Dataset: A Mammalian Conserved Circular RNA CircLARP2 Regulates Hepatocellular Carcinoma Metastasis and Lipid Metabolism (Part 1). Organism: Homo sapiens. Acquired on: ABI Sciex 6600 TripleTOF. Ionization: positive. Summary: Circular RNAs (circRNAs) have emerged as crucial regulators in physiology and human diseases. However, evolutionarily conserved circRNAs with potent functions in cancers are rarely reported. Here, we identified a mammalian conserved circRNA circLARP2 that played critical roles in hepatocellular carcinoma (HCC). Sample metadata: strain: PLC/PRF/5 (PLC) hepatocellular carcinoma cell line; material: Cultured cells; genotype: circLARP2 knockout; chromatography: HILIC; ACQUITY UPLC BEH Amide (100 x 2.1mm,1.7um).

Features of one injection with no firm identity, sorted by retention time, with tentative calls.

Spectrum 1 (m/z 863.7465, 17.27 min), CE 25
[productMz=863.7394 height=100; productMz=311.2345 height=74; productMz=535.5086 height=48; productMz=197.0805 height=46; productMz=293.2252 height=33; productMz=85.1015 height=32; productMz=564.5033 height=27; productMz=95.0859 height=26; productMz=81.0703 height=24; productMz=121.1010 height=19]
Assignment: Low-mass fragments fit 121.1010 C9H13+, 95.0859 C7H11+, 85.1015 C6H13+, 81.0703 C6H9+. No formula scored well. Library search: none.

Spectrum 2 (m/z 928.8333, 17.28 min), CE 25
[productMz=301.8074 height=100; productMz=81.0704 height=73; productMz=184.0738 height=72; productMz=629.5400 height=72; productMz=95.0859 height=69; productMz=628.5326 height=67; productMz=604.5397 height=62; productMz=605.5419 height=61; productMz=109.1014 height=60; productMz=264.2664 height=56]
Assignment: Low-mass fragments fit 109.1014 C8H13+, 95.0859 C7H11+, 81.0704 C6H9+. No formula scored well. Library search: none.

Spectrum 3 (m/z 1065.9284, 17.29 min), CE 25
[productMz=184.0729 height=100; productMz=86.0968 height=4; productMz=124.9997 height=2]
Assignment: [M+H]+ of C64H125N2O7P; a weak lead is CCCCCCCCC=CCCCCCCCCCCCCCC(=O)NC(COP(=O)(O)OCC[N+](C)(C)C)C(C=CCCCCCCCCCCCC)OC(=O)CCCCCCCCCCCCCCCCC or something close to it.
Annotated peaks: 184.0729 C5H15NO4P+ | 86.0968 C5H12N+

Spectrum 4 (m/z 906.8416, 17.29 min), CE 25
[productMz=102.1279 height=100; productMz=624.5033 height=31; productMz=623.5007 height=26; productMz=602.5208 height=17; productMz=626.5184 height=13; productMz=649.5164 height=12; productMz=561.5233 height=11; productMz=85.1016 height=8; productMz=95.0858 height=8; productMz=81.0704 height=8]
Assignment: Low-mass fragments fit 102.1279 C6H16N+, 95.0858 C7H11+, 85.1016 C6H13+, 81.0704 C6H9+. No formula scored well. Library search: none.

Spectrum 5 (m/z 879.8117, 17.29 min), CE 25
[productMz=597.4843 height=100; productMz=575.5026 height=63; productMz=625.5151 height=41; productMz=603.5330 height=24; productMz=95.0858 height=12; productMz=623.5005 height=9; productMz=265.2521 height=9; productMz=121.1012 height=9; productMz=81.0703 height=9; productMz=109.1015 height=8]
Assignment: Low-mass fragments fit 121.1012 C9H13+, 109.1015 C8H13+, 95.0858 C7H11+, 81.0703 C6H9+. No formula scored well. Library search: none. The spectrum may be mixed.

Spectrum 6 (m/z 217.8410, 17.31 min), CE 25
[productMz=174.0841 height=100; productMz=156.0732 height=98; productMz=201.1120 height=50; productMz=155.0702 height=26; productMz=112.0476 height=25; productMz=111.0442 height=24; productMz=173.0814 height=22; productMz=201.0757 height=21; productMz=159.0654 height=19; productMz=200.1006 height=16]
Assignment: No formula scored well. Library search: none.

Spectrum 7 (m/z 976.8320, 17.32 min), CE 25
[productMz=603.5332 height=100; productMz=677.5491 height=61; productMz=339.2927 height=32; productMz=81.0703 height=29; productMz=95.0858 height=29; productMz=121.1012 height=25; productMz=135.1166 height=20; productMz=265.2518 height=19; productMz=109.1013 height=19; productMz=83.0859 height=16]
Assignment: Composition C63H110NO6+; not identified further.
Annotated peaks: 677.5491 C45H73O4+ | 339.2927 C24H37N+• | 135.1166 C10H15+ | 121.1012 C9H13+ | 109.1013 C8H13+ | 95.0858 C7H11+ | 83.0859 C6H11+ | 81.0703 C6H9+

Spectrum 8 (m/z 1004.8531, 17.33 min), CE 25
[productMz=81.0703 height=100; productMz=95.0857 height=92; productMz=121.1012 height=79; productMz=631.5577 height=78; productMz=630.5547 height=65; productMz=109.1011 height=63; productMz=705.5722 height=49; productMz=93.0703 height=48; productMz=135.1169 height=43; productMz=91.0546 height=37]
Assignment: Tentative composition C65H112NO6+. Likely class: Glycerolipids. What was isolated is the M+2 isotope of that ion.

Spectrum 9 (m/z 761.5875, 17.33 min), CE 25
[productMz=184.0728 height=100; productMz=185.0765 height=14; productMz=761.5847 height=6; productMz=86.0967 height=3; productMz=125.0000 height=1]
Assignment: Likely the lipid PC 34:1 (C42H82NO8P, [M+H]+). What was isolated is the M+1 isotope of that ion.

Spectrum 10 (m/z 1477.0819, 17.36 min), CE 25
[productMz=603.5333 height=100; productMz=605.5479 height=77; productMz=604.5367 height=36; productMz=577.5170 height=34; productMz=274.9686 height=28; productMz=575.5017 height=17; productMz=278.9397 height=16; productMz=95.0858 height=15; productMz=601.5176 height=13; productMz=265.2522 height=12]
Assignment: Tentative composition C81H156NO17P2+. Much of the strong signal is not assigned to this ion.

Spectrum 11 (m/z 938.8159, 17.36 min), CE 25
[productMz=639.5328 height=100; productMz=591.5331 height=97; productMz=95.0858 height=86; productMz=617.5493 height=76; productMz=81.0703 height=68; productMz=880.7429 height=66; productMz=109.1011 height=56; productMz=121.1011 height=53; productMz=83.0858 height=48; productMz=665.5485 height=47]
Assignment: Composition C60H108NO6+; not identified further.
Annotated peaks: 880.7429 C56H98NO6+ (loss of C4H10) | 617.5493 C40H73O4+ | 121.1011 C9H13+ | 109.1011 C8H13+ | 95.0858 C7H11+ | 83.0858 C6H11+ | 81.0703 C6H9+

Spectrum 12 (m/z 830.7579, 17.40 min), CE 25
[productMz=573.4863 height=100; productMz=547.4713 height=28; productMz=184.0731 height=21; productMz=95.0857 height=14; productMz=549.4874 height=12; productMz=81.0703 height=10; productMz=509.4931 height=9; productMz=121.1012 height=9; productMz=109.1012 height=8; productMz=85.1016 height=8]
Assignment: Composition C53H100NO5+; not identified further.

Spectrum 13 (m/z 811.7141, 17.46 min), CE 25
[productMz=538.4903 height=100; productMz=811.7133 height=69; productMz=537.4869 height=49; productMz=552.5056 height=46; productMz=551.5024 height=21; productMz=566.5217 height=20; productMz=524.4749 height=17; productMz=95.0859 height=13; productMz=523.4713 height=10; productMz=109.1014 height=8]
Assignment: Composition C51H96NaO5+; not identified further. This ion alone may not settle the call. The spectrum may be mixed.

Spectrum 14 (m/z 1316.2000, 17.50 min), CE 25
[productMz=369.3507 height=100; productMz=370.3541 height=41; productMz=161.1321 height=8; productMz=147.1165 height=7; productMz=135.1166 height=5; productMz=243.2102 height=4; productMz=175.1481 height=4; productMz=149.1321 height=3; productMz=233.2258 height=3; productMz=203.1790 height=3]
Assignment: Low-mass fragments fit 161.1321 C12H17+, 147.1165 C11H15+, 135.1166 C10H15+. No formula scored well. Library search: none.

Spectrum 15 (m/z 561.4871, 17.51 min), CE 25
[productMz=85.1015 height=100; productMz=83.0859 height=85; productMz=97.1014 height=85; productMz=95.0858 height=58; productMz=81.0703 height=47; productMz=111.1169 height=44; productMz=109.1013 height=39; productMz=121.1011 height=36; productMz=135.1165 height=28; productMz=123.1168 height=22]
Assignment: Tentative composition C36H65O4+. The spectrum may be mixed.
Annotated peaks: 135.1165 C10H15+ | 123.1168 C9H15+ | 121.1011 C9H13+ | 111.1169 C8H15+ | 109.1013 C8H13+ | 97.1014 C7H13+ | 95.0858 C7H11+ | 85.1015 C6H13+ | 83.0859 C6H11+ | 81.0703 C6H9+

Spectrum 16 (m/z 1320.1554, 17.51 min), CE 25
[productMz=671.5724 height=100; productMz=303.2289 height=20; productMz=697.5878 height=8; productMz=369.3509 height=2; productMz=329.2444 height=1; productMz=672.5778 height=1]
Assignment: Tentative composition C90H152NaO4+. This ion alone may not settle the call. Much of the strong signal is not assigned to this ion.

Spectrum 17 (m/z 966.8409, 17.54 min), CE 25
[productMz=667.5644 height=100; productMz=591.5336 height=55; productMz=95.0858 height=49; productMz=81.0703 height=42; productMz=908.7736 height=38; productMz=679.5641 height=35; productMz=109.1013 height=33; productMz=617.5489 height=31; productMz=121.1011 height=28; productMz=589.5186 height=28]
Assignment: Low-mass fragments fit 121.1011 C9H13+, 109.1013 C8H13+, 95.0858 C7H11+, 81.0703 C6H9+. No formula scored well. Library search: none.

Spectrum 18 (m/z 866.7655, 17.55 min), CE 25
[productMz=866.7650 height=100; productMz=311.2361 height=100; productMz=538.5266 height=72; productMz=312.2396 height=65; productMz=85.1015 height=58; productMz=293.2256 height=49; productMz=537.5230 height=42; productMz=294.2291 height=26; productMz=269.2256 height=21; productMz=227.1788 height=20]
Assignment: Low-mass fragments fit 85.1015 C6H13+. No formula scored well. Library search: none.

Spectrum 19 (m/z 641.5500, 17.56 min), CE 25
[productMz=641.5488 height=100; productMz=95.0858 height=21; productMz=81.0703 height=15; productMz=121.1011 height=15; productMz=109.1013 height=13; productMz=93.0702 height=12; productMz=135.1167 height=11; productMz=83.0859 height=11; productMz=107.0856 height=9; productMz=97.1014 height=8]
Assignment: Tentative composition C42H73O4+.
Annotated peaks: 641.5488 precursor | 135.1167 C10H15+ | 121.1011 C9H13+ | 109.1013 C8H13+ | 107.0856 C8H11+ | 97.1014 C7H13+ | 95.0858 C7H11+ | 93.0702 C7H9+ | 83.0859 C6H11+ | 81.0703 C6H9+

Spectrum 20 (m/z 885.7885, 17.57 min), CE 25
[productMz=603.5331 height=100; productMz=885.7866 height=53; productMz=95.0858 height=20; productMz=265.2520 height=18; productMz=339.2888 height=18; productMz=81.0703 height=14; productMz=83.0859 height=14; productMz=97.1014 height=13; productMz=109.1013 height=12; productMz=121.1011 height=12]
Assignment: Composition C57H105O6+; not identified further.
Annotated peaks: 885.7866 precursor | 339.2888 C21H39O3+ | 265.2520 C18H33O+ | 121.1011 C9H13+ | 109.1013 C8H13+ | 97.1014 C7H13+ | 95.0858 C7H11+ | 83.0859 C6H11+ | 81.0703 C6H9+

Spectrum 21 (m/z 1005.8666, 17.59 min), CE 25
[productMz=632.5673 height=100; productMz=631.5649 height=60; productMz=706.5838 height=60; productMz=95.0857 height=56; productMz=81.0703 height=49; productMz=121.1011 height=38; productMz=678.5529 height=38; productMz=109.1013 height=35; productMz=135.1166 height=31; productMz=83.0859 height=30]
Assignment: Composition C65H114NO6+; not identified further. What was isolated is the M+1 isotope of that ion.

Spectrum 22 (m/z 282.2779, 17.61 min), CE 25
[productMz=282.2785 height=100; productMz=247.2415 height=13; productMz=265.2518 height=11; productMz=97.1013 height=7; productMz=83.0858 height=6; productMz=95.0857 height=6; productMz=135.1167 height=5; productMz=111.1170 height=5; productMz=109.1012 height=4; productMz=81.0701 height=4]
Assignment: Tentatively the lipid FA 18:1 amide (C18H35NO, [M+H]+).
Annotated peaks: 282.2785 precursor | 247.2415 C18H31+ (loss of H2O + NH3) | 135.1167 C10H15+ | 111.1170 C8H15+ | 109.1012 C8H13+ | 97.1013 C7H13+ | 95.0857 C7H11+ | 83.0858 C6H11+ | 81.0701 C6H9+

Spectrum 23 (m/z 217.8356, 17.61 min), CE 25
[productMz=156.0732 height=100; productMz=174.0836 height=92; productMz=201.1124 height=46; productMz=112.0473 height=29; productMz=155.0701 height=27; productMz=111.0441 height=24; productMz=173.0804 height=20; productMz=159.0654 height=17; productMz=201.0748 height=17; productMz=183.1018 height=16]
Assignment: No formula scored well. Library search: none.

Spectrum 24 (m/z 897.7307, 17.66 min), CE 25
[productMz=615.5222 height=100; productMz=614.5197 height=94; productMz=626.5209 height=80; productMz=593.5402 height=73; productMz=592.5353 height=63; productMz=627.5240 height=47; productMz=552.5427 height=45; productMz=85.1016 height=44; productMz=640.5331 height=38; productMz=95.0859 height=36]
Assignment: Composition C55H102KO6+; not identified further. This ion alone may not settle the call.

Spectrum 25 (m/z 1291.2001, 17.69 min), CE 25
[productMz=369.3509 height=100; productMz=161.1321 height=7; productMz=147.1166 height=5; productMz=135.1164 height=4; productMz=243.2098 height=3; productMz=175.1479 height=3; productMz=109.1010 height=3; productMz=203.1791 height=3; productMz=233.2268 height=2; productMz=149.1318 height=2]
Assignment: [2M+NH4]+ of C44H76O2; probably SE 28:1/16:1, CCCCCCC=CCCCCCCCC(=O)OC1CCC2(C)C(=CCC3C2CCC2(C)C(C(C)CCC(C)C(C)C)CCC32)C1 or a near isomer. This ion alone may not settle the call.
Annotated peaks: 369.3509 C27H45+ | 161.1321 C12H17+ | 147.1166 C11H15+ | 135.1164 C10H15+

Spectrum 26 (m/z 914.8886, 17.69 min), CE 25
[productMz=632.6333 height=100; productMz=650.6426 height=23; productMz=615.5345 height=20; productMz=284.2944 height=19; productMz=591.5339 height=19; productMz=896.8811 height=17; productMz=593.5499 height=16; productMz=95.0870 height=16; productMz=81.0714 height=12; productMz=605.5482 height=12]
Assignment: Mass differences fit H2O to 896.8811. No formula scored well. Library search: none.

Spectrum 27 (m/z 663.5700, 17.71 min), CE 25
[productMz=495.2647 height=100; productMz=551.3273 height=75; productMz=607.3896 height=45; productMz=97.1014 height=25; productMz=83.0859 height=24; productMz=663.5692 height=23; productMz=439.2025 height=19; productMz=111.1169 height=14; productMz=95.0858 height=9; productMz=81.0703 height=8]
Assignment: Tentative composition C45H75O3+. This ion alone may not settle the call. Much of the strong signal is not assigned to this ion.

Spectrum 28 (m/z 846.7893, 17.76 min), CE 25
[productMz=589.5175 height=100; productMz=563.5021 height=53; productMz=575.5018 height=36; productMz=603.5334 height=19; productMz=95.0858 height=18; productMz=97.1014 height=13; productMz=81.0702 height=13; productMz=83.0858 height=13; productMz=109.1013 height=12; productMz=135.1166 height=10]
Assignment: Composition C54H104NO5+; not identified further. Likely class: Glycerolipids.
Annotated peaks: 603.5334 C39H71O4+ | 563.5021 C36H67O4+ | 135.1166 C10H15+ | 109.1013 C8H13+ | 97.1014 C7H13+ | 95.0858 C7H11+ | 83.0858 C6H11+ | 81.0702 C6H9+

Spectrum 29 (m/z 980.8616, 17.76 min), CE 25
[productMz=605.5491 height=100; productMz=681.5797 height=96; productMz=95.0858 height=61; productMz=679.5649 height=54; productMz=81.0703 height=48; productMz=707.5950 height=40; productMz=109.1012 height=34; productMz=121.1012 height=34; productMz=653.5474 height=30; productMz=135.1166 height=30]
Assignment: Tentative composition C61H115NNaO6+. This ion alone may not settle the call.
Annotated peaks: 707.5950 C45H80NaO4+ | 681.5797 C43H78NaO4+ | 679.5649 C43H76NaO4+ | 653.5474 C41H74NaO4+ | 135.1166 C10H15+ | 121.1012 C9H13+ | 109.1012 C8H13+ | 95.0858 C7H11+ | 81.0703 C6H9+

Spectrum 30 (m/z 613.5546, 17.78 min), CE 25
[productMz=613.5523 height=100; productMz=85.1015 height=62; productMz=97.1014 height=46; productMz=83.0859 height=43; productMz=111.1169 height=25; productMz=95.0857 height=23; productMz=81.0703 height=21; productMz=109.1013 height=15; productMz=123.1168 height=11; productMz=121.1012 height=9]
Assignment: Tentative formulas, best first: C41H73O3+, score 0.89. Top candidate: [M+H]+ of C41H72O3. Assuming C41H73O3+: fragments: 123.1168 C9H15+, 121.1012 C9H13+, 111.1169 C8H15+, 109.1013 C8H13+, 97.1014 C7H13+, 95.0857 C7H11+, 85.1015 C6H13+, 83.0859 C6H11+, 81.0703 C6H9+. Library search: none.
